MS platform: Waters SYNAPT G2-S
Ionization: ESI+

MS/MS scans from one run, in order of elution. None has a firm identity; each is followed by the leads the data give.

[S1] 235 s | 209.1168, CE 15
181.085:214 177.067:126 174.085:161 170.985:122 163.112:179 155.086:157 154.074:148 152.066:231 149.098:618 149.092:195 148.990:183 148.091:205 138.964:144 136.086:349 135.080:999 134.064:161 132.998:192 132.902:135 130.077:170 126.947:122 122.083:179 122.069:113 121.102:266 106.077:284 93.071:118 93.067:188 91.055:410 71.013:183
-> Ion formula C12H17O3+; adduct and structure open. Some main peaks are unassigned, so the spectrum may be mixed.

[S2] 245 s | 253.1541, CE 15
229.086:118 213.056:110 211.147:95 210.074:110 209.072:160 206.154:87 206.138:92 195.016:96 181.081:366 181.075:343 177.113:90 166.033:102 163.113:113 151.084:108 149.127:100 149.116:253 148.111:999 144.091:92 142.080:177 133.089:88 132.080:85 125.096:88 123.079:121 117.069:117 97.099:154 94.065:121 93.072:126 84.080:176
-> Small ions: 148.111 C10H14N+, 132.080 C9H10N+, 117.069 C9H9+, 94.065 C6H8N+, 84.080 C5H10N+. Possible markers: 84.080 (lysine or pipecolate immonium). No formula scored well. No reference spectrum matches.

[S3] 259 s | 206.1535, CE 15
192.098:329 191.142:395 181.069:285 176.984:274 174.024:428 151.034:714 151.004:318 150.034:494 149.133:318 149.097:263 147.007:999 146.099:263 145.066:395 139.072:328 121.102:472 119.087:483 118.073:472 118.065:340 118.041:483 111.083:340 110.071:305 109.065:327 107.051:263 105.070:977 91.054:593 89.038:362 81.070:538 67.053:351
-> Best ion formula, uncertain: C13H20NO+. Some main peaks are unassigned, so the spectrum may be mixed.

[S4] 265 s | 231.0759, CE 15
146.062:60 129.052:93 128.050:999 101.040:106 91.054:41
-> Best ion formula, uncertain: C12H11N2O3+. Confidence 0.82.
Chance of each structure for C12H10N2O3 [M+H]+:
- 2-(quinoline-2-carbonylamino)acetic acid, O=C(O)CNC(=O)c1ccc2ccccc2n1, p=20%
- other, p=80%
Peak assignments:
- 128.050 = C9H6N+
- 91.054 = C7H7+

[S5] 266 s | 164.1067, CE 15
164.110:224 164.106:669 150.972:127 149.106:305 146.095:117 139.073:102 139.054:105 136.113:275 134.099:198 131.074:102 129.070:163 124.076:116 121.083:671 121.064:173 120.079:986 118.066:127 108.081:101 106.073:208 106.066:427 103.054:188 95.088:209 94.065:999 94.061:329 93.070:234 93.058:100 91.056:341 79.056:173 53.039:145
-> Best ion formula, uncertain: C10H14NO+. A better scan would help confirm this.

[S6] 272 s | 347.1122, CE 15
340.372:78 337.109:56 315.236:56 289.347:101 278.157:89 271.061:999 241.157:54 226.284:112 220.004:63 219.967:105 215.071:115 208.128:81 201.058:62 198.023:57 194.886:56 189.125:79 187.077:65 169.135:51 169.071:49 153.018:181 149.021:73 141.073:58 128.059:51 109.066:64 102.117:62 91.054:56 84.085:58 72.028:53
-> Losses from the precursor: C5H8O4 to 215.071. Small ions: 91.054 C7H7+. No formula scored well. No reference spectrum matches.

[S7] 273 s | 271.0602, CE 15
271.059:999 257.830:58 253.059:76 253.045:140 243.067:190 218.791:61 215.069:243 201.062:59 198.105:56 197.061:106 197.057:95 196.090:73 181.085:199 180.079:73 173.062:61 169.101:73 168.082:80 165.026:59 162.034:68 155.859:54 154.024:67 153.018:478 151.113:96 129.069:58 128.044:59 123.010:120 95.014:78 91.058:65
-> Best ion formula, uncertain: C15H11O5+.

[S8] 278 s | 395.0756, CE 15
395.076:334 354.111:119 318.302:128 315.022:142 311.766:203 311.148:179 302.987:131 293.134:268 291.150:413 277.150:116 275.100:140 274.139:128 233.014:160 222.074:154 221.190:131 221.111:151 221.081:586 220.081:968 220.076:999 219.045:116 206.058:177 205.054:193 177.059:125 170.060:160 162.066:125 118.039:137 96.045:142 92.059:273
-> Losses from the precursor: C6H8O6 to 219.045. Small ions: 96.045 C5H6NO+. No formula scored well. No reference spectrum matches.
